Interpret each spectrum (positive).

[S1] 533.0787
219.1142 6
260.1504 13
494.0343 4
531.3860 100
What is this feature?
C21H22BrN6O6+; most likely C21H21BrN6O6 as [M+H]+. No structure assigned. Much of the strong signal is not assigned to this ion. RT = 307 s

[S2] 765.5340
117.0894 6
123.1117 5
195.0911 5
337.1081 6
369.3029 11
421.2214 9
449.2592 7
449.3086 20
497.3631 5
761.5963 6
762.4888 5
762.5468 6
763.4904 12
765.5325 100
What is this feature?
Best ion formula, uncertain: C38H78NaO13+. This ion alone may not settle the call. RT = 315 s

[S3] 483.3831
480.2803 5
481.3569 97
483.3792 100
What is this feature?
Best ion formula, uncertain: C30H52NaO3+. A better scan would help confirm this. RT = 333 s

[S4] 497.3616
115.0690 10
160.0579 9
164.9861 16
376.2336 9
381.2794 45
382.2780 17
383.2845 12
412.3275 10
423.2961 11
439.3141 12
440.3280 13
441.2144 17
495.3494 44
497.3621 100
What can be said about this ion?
No annotation. RT = 336 s

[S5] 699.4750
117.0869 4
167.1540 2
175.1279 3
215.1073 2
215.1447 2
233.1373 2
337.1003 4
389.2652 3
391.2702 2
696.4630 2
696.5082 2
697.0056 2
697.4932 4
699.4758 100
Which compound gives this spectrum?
Low-mass fragments fit 167.1540 C10H19N2+. RT = 349 s

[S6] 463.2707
83.0800 6
121.1015 5 C9H13+
133.0890 7
258.2291 7
267.1459 6
273.2487 6
281.0627 6 C8H18NaO7S+ (C13H26 lost)
337.1053 6
383.3124 100 C21H44NaO4+ (SO3 lost)
384.3120 24
424.3739 6
460.1648 7
461.3153 7
461.3567 6
Annotation?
Best ion formula, uncertain: C21H44NaO7S+. RT = 350 s.
Ranked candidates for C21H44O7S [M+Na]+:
0.39 2-[2-(2-pentadecoxyethoxy)ethoxy]ethyl hydrogen sulfate, CCCCCCCCCCCCCCCOCCOCCOCCOS(=O)(=O)O
0.61 other

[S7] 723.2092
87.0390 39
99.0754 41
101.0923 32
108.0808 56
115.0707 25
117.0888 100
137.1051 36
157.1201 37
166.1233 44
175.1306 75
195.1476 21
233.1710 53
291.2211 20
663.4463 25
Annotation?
Low-mass fragments fit 166.1233 C10H16NO+, 108.0808 C7H10N+. RT = 377 s

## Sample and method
Organism or sample type: Homo sapiens
Mass spectrometer: maXis
Study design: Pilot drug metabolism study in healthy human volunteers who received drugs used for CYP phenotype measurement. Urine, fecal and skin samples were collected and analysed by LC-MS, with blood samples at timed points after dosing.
Sample: material: skin; clinical group: healthy
Title: DrugMetabolism
Accession: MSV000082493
